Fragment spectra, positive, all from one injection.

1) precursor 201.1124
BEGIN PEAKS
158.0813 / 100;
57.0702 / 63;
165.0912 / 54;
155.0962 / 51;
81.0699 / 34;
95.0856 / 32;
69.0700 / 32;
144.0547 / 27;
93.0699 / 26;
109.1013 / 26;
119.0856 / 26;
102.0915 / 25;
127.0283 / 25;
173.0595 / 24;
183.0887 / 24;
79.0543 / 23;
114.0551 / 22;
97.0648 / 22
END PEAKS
Ion C10H17O4+, likely [M+H]+ of C10H16O4; structure open. It comes off at 0.2 min.

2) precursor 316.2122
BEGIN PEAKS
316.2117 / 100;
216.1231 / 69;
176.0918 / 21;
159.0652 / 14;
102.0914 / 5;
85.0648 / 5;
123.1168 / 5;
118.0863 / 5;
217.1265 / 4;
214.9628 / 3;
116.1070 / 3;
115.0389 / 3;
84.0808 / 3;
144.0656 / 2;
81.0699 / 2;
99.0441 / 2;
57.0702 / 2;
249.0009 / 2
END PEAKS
Tentatively COC(=O)CCC(=O)OCCN1C(C)(C)CC(O)CC1(C)C (C16H29NO5, [M+H]+). Estimated probability 0.65. It comes off at 0.3 min.
Peak formulas, by exact mass: 84.0808 C5H10N+; 85.0648 C5H9O+; 102.0914 C5H12NO+; 115.0389 C5H7O3+; 116.1070 C6H14NO+; 118.0863 C5H12NO2+; 123.1168 C9H15+; 159.0652 C7H11O4+; 176.0918 C7H14NO4+; 216.1231 C10H18NO4+; 316.2117 C16H30NO5+ (precursor)
Candidates for C16H29NO5 [M+H]+, with the chance of each: COC(=O)CCC(=O)OCCN1C(C)(C)CC(O)CC1(C)C 0.65; C=C(CC(=O)OC)OOCCN1C(C)(C)CC(O)CC1(C)C 0.06; COC(=O)CCC(=O)OCCN1C(C)(C)CCC(O)C1(C)C 0.03; none of these 0.26

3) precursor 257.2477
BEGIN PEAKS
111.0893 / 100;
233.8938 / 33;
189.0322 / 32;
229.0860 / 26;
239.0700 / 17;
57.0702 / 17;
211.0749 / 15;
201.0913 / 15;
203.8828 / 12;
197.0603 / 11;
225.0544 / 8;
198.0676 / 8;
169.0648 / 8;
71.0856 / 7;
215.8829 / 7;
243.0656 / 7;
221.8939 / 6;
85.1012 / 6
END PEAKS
Ion formula probably C16H33O2+. It comes off at 0.2 min.

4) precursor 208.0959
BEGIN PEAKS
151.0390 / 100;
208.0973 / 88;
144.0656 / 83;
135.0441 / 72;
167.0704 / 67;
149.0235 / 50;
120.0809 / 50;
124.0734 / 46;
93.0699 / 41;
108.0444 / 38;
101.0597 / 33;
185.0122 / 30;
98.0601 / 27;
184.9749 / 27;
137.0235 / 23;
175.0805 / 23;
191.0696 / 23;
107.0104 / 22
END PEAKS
Mass differences fit NH3 to 191.0696, C3H9N to 149.0235. Low-mass fragments fit 167.0704 C9H11O3+, 144.0656 C6H10NO3+, 120.0809 C8H10N+, 108.0444 C6H6NO+, 101.0597 C5H9O2+, 98.0601 C5H8NO+, 93.0699 C7H9+. Possible markers: 120.0809 (phenylalanine immonium). It comes off at 0.4 min.

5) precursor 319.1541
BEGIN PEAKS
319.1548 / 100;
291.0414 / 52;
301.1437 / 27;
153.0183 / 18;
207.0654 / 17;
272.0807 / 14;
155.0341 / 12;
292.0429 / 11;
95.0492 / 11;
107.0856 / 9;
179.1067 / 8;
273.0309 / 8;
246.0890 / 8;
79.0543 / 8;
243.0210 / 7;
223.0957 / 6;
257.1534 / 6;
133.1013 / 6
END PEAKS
Ion C18H23O5+, likely [M+H]+ of C18H22O5; structure open. Estimated probability 0.74. It comes off at 0.2 min.
Peak formulas, by exact mass: 79.0543 C6H7+; 95.0492 C6H7O+; 107.0856 C8H11+; 133.1013 C10H13+; 153.0183 C7H5O4+; 155.0341 C7H7O4+; 179.1067 C11H15O2+; 207.0654 C11H11O4+; 223.0957 C12H15O4+ loss of C6H8O; 246.0890 C14H14O4+•; 257.1534 C17H21O2+ loss of CH2O3; 301.1437 C18H21O4+ loss of H2O; 319.1548 C18H23O5+ (precursor)

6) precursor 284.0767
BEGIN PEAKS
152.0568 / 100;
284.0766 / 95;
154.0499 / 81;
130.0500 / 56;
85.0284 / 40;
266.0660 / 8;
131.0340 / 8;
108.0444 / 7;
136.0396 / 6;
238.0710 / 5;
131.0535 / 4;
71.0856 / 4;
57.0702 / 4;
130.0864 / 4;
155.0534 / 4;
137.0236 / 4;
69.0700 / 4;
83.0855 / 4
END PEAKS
Ion C12H14NO7+, likely [M+H]+ of C12H13NO7; structure open. This scan alone may not settle the call. Estimated probability 0.75. It comes off at 0.3 min.
Peak formulas, by exact mass: 57.0702 C4H9+; 69.0700 C5H9+; 83.0855 C6H11+; 85.0284 C4H5O2+; 108.0444 C6H6NO+; 130.0500 C5H8NO3+; 131.0340 C5H7O4+; 136.0396 C7H6NO2+; 137.0236 C7H5O3+; 154.0499 C7H8NO3+; 238.0710 C11H12NO5+ loss of CH2O2; 266.0660 C12H12NO6+ loss of H2O; 284.0766 C12H14NO7+ (precursor)

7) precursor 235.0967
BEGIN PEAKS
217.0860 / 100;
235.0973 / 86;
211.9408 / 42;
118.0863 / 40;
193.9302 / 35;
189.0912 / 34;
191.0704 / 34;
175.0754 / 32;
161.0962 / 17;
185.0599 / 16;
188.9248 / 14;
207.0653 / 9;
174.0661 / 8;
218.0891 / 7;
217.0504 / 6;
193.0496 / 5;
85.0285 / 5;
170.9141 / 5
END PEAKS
Ion C13H15O4+, likely [M+H]+ of C13H14O4; structure open. Estimated probability 0.86. It comes off at 0.3 min.
Peak formulas, by exact mass: 85.0285 C4H5O2+; 161.0962 C11H13O+ loss of C2H2O3; 175.0754 C11H11O2+ loss of C2H4O2; 185.0599 C12H9O2+ loss of CH6O2; 189.0912 C12H13O2+ loss of CH2O2; 191.0704 C11H11O3+ loss of C2H4O; 193.0496 C10H9O4+ loss of C3H6; 207.0653 C11H11O4+ loss of C2H4; 217.0860 C13H13O3+ loss of H2O; 235.0973 C13H15O4+ (precursor)

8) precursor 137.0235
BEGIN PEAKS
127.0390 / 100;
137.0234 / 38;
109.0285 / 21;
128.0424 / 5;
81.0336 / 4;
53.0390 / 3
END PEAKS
The ion is C7H5O3+. Much of the strong signal is not assigned to this ion. It comes off at 0.4 min.

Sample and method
Organism: Alternaria
MS platform: Q Exactive
Study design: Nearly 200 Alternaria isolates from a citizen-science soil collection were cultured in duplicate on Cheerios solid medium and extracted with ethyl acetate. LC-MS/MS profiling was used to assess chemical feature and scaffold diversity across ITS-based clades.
Time: 3 weeks
Method: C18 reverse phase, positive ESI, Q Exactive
Extract: ethyl acetate
Material: fungal culture extract
Study: Chemical and Genetic Fungal Diversity
Tags: LCMS, ALTERNARIA
